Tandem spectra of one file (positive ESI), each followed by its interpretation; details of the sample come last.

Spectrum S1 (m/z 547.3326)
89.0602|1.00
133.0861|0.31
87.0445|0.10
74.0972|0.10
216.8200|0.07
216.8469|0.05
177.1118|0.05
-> Main product ions: 133.0861 C6H13O3+, 89.0602 C4H9O2+, 87.0445 C4H7O2+. [M+H]+ of C24H50O13, probably dodecaethylene glycol, OCCOCCOCCOCCOCCOCCOCCOCCOCCOCCOCCOCCO. Class: Organooxygen compounds. (p = 0.82). RT 3.7 min.
Ranked candidates for C24H50O13 [M+H]+: dodecaethylene glycol, OCCOCCOCCOCCOCCOCCOCCOCCOCCOCCOCCOCCO: 82%; none of these: 18%

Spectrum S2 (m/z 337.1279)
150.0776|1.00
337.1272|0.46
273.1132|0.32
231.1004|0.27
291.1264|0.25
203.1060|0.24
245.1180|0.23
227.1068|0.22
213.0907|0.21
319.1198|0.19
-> Neutral losses: CH2O2 + H2O to 273.1132. The ion is C17H21O7+. A better scan would help confirm this. (p = 0.97). RT 3.8 min.

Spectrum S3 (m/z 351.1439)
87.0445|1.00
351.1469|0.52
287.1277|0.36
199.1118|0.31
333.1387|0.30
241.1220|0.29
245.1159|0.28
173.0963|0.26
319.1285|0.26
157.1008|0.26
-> Neutral losses: CH2O2 + H2O to 287.1277. Fragments with one fitting formula: 87.0445 C4H7O2+. No formula scored well. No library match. RT 3.8 min.

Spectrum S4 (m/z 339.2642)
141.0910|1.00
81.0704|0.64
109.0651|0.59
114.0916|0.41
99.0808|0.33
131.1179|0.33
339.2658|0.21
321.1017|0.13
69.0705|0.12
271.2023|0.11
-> Neutral losses: C5H8 to 271.2023. Assigned ions: 141.0910 C8H13O2+, 109.0651 C7H9O+, 81.0704 C6H9+. Tentative composition C19H35N2O3+. (p = 0.72). RT 3.8 min.

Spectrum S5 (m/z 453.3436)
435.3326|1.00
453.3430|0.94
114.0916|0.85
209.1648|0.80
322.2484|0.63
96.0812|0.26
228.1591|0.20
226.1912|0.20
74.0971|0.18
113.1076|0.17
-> Main product ions: 209.1648 C12H21N2O+, 114.0916 C6H12NO+, 96.0812 C6H10N+. The ion is C24H45N4O4+. Class: Lactams. (p = 0.99). RT 3.8 min.

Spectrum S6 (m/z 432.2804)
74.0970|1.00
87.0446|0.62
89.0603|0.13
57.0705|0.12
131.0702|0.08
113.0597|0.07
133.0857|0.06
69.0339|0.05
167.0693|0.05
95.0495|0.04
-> Peaks explained: 89.0603 C4H9O2+, 87.0446 C4H7O2+, 57.0705 C4H9+. Tentative composition C18H42NO10+. (p = 0.78). RT 3.8 min.

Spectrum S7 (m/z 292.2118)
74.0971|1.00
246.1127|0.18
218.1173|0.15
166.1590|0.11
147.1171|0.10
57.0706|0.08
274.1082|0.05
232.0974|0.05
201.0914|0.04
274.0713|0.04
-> Tentative composition C14H30NO5+. This ion alone may not settle the call. (p = 0.70). RT 3.8 min.

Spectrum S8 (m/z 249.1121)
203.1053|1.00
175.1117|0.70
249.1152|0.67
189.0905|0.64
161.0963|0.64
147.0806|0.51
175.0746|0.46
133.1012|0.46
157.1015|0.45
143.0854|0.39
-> Neutral losses: C2H4O2 to 189.0905, C2H2O3 to 175.1117. Fragments with one fitting formula: 157.1015 C12H13+, 143.0854 C11H11+, 133.1012 C10H13+. No formula scored well. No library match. RT 3.8 min.

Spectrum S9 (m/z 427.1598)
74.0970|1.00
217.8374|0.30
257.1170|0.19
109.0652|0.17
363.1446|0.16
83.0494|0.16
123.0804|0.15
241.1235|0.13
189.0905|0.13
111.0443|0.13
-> Neutral losses: CH2O2 + H2O to 363.1446. Tentative composition C20H27O10+. This ion alone may not settle the call. (p = 0.83). RT 3.9 min.

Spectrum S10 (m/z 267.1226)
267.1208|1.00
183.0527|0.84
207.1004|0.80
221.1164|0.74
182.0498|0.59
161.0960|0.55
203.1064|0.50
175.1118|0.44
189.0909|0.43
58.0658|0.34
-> Neutral losses: CH2O2 + H2O to 203.1064. Fragments with one fitting formula: 161.0960 C11H13O+. No formula scored well. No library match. RT 3.9 min.

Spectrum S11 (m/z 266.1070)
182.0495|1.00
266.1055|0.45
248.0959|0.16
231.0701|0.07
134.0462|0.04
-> Neutral losses: H2O to 248.0959. Fragment formulas: 231.0701 C11H11N4S+, 182.0495 C6H8N5S+. [M+H]+ of C11H15N5OS, probably CSc1nc(NCC=C(C)CO)c2[nH]cnc2n1. (p = 0.80). RT 3.9 min.
Ranked candidates for C11H15N5OS [M+H]+: CSc1nc(NCC=C(C)CO)c2[nH]cnc2n1: 80%; none of these: 20%

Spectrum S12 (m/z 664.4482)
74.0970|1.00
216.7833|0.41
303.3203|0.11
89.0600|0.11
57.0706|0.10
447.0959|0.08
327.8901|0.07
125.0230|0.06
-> Fragments with one fitting formula: 89.0600 C4H9O2+, 74.0970 C4H12N+. No formula scored well. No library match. RT 3.9 min.

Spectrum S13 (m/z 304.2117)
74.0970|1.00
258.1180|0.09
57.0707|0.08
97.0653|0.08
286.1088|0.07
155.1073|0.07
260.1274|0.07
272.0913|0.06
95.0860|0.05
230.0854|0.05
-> Fragments with one fitting formula: 155.1073 C9H15O2+, 97.0653 C6H9O+, 74.0970 C4H12N+. Formula candidates: C15H30NO5+ (score 0.49, explains 44%). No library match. RT 3.9 min.

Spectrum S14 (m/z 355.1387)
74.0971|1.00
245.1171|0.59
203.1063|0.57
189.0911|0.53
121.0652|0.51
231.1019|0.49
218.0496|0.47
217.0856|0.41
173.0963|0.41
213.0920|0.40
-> Fragments: 245.1171 C15H17O3+, 203.1063 C13H15O2+. C17H23O8+; most likely C17H22O8 as [M+H]+. No structure assigned. (p = 0.91). RT 3.9 min.

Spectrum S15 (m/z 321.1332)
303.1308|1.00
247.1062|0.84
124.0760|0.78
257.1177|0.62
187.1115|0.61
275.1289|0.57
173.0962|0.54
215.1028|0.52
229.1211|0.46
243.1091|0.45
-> Neutral losses: CH2O2 to 275.1289, CH2O2 + H2O to 257.1177. Fragments with one fitting formula: 173.0962 C12H13O+, 124.0760 C7H10NO+. No formula scored well. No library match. RT 4.0 min.

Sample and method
Source given for the study: environmental samples
Mass spectrometer: Q Exactive HF
Study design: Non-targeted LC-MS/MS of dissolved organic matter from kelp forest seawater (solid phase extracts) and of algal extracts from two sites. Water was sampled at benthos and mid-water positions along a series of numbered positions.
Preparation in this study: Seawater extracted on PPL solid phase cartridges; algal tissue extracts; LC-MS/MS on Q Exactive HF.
Run details: material: seawater dissolved organic matter; extract: PPL solid phase extraction; water position: Benthos; setting: kelp forest site 1
Study: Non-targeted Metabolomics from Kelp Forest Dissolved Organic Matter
